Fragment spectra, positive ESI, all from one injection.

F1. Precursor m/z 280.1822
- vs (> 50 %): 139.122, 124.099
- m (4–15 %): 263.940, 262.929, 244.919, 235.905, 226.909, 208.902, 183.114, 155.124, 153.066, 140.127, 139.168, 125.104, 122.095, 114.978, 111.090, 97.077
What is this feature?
Tentative formulas, best first: C18H22N3+ (43% of fragment height). Low-mass fragments fit 97.077 C5H9N2+. Observed at 81 s.

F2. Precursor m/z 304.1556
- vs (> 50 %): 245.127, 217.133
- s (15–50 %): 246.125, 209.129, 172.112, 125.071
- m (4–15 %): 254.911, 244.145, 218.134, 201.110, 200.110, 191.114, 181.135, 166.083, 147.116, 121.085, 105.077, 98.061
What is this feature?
Neutral losses: C5H8O4 to 172.112. Low-mass fragments fit 121.085 C5H13O3+. Observed at 472 s.

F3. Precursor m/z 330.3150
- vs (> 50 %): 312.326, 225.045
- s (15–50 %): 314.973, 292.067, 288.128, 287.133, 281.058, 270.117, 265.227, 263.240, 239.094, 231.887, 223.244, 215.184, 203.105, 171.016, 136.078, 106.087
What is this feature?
Low-mass fragments fit 106.087 C4H12NO2+. Observed at 600 s.

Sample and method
Source given for the study: Colostethus panamansis
MS platform: maXis
Medium: R2A broth
Extract: ethyl acetate
Setting: dorsal skin
Project: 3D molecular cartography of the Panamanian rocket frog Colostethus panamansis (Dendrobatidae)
